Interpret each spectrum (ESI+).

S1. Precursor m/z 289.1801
289.180 (999, precursor), 257.004 (814), 271.169 (320, C18H23O2+), 109.101 (294, C8H13+), 85.065 (285, C5H9O+), 95.086 (267, C7H11+), 81.070 (241, C6H9+), 107.086 (234, C8H11+), 119.085 (223, C9H11+), 185.132 (217, C14H17+), 147.117 (204, C11H15+), 243.174 (198, C17H23O+), 135.080 (195, C9H11O+), 229.159 (192, C16H21O+)
Ion formula C18H25O3+; adduct and structure open. RT = 10.2 min

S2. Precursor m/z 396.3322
89.060 (999, C4H9O2+), 133.086 (580, C6H13O3+), 379.305 (300, C20H43O6+), 239.149 (289, C10H23O6+), 85.101 (233, C6H13+), 177.112 (121, C8H17O4+), 229.216 (60), 151.097 (46, C6H15O4+), 195.123 (34), 141.164 (30), 83.086 (29), 185.190 (29), 273.242 (25), 99.117 (24)
[M+NH4]+ of C20H42O6; a weak lead is 2-[2-[2-[2-(2-decoxyethoxy)ethoxy]ethoxy]ethoxy]ethanol, CCCCCCCCCCOCCOCCOCCOCCOCCO or something close to it. RT = 10.4 min.
Possible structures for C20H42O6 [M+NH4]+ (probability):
2-[2-[2-[2-(2-decoxyethoxy)ethoxy]ethoxy]ethoxy]ethanol, CCCCCCCCCCOCCOCCOCCOCCOCCO 0.51
CCCCC(C)CCCCOCCOCCOCCOCCOCCO 0.06
CCCCCCC(C)CCOCCOCCOCCOCCOCCO 0.05
CC(C)CCCCCCCOCCOCCOCCOCCOCCO 0.04
CCCCCC(C)CCCOCCOCCOCCOCCOCCO 0.04
none of these 0.30

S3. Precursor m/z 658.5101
117.091 (999, C6H13O2+), 101.096 (888, C6H13O+), 159.138 (505, C9H19O2+), 83.086 (229, C6H11+), 175.133 (146, C9H19O3+), 233.175 (131, C12H25O4+), 217.180 (111, C12H25O3+), 119.086 (93, C9H11+), 107.085 (89, C8H11+), 95.085 (86, C7H11+), 109.101 (86, C8H13+), 99.081 (85, C6H11O+), 93.070 (82, C7H9+), 81.070 (81, C6H9+)
Ion C33H72NO11+, likely [M+NH4]+ of C33H68O11; structure open. RT = 10.6 min.
Possible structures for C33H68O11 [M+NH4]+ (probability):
CCCOC(C)COC(C)COC(C)COC(C)COC(C)COC(C)COC(C)COC(C)COC(C)COC(C)CO 0.16
CC(O)COC(C)COC(C)COC(C)COC(C)COC(C)COC(C)COC(C)COC(C)COC(C)COC(C)C (in silico) 0.12
none of these 0.72

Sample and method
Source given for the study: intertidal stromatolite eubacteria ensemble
Instrument: Q Exactive
Preparation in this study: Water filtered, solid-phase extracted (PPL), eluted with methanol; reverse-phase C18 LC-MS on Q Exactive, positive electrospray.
Sample: method: C18 reverse phase, positive ESI, Q Exactive; material: pool water (dissolved organic matter); site: S10; setting: stromatolite barrage pool
Project: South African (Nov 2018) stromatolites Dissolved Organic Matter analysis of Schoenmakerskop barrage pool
